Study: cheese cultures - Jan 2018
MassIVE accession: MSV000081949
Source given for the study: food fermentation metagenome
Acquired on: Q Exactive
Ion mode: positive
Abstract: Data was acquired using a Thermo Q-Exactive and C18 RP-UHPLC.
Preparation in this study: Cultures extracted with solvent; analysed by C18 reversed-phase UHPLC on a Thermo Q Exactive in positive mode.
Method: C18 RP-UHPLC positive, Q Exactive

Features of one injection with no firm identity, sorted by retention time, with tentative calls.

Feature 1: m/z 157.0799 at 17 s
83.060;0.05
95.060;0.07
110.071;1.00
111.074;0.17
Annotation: Likely histidine, NC(Cc1c[nH]cn1)C(=O)O (C6H9N3O2, [M+H]+). Likely class: Carboxylic acids and derivatives. What was isolated is the M+1 isotope of that ion. (p = 0.85)

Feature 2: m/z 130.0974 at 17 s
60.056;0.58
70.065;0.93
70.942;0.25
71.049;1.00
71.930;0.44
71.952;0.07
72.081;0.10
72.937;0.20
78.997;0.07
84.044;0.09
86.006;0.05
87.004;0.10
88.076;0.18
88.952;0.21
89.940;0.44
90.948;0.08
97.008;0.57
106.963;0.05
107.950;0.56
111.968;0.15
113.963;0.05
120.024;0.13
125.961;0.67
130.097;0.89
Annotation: Ion formula C5H12N3O+; adduct and structure open. May be an in-source fragment. Some main peaks are unassigned, so the spectrum may be mixed.

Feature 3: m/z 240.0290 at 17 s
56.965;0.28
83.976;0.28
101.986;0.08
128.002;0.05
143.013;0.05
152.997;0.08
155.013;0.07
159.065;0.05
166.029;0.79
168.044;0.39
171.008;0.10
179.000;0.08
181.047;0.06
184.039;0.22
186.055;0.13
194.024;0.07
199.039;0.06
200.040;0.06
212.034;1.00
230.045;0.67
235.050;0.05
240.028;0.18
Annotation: Mass differences fit CO to 212.034, C2H2O3 to 166.029.

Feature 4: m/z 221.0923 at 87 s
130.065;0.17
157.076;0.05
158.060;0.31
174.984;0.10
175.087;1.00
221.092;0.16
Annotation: [M+H]+ of C11H12N2O3; best candidate, uncertain: Oxindolylalanine, NC(CC1C(=O)Nc2ccccc21)C(=O)O. (p = 0.63).
Peak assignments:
  221.092 C11H13N2O3+ (precursor)
  175.087 C10H11N2O+ loss of CH2O2
  158.060 C10H8NO+ loss of CH5NO2
  157.076 C10H9N2+ loss of CH2O2 + H2O
  130.065 C9H8N+ loss of C2H5NO3
Structure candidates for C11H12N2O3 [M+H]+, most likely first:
  63% Oxindolylalanine, NC(CC1C(=O)Nc2ccccc21)C(=O)O
  4% O=C(O)C1CC2c3ccccc3NOC2N1
  4% 2-(3-amino-2-oxo-3,4-dihydro-1H-quinolin-4-yl)acetic acid, NC1C(=O)Nc2ccccc2C1CC(=O)O
  3% O=C(O)C1CC2(O)c3ccccc3NC2N1
  26% other

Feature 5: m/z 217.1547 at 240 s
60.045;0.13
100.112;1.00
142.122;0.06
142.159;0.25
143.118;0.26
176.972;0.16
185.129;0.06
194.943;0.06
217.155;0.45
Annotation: C10H21N2O3+; most likely C10H20N2O3 as [M+H]+. No structure assigned. (p = 0.70).
Peak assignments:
  217.155 C10H21N2O3+ (precursor)
  185.129 C9H17N2O2+ loss of CH4O
  143.118 C7H15N2O+ loss of C3H6O2
  142.159 C9H20N+ loss of CHNO3
  142.122 C8H16NO+ loss of C2H5NO2
  100.112 C6H14N+ loss of C4H7NO3
  60.045 C2H6NO+ loss of C8H15NO2

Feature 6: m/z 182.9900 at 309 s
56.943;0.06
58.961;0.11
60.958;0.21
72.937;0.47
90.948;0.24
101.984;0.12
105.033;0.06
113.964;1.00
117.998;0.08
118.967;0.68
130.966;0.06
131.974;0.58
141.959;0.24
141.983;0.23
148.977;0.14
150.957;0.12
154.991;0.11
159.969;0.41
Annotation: Reads as inorganic or metal-containing ion. (p = 0.80)

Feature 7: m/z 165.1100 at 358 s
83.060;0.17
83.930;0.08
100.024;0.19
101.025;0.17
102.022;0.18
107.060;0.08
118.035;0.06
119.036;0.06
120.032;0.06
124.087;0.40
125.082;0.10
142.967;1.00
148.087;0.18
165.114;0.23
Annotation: No annotation.

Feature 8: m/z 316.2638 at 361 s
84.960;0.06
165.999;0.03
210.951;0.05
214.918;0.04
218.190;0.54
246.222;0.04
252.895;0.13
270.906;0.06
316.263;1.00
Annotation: Formula candidates: C21H34NO+ (score 0.67, explains 39%). If C21H34NO+: assigned ions: 246.222 C17H28N+, 218.190 C15H24N+.

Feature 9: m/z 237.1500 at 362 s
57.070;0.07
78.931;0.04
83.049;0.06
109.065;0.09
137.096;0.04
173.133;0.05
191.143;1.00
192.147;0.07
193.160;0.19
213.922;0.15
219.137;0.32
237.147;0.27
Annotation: Mass differences fit CO2 to 193.160.

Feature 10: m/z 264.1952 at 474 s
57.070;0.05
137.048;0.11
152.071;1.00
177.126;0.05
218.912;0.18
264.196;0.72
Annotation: Best ion formula, uncertain: C16H26NO2+. (p = 0.67).
Peak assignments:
  264.196 C16H26NO2+ (precursor)
  152.071 C8H10NO2+ loss of C8H16
  137.048 C7H7NO2+•
  57.070 C4H9+

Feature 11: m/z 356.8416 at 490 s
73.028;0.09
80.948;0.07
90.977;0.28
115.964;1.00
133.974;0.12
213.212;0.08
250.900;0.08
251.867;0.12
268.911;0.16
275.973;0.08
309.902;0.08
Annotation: Reads as inorganic or metal-containing ion. A better scan would help confirm this. (p = 0.73)

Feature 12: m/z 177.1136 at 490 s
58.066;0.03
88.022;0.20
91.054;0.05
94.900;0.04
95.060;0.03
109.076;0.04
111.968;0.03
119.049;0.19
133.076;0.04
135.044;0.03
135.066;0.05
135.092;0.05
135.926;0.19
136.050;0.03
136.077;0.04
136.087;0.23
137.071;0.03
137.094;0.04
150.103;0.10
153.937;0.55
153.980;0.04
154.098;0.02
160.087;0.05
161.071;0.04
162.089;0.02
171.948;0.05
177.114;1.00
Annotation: Best ion formula, uncertain: C9H13N4+. Another ion of the same compound would help confirm this.

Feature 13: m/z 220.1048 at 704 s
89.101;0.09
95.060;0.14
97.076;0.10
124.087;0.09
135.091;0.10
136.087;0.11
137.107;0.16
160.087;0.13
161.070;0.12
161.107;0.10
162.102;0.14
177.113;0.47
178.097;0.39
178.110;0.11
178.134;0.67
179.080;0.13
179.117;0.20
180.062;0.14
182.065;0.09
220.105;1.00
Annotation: Not annotated.

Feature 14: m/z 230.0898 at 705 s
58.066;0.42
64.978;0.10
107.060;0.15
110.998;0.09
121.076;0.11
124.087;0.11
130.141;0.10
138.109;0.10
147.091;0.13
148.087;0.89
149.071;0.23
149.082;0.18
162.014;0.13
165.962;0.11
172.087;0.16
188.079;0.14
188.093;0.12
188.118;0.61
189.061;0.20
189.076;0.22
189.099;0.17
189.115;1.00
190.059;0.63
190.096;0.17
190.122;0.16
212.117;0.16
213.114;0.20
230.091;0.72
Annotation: Best ion formula, uncertain: C10H13N3NaO2+. Another ion of the same compound would help confirm this.

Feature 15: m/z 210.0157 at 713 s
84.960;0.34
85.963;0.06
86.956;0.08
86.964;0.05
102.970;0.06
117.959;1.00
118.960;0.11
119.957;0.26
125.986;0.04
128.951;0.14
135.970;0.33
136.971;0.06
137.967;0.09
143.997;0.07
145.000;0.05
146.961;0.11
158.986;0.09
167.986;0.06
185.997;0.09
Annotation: Reads as inorganic or metal-containing ion. (p = 0.80)
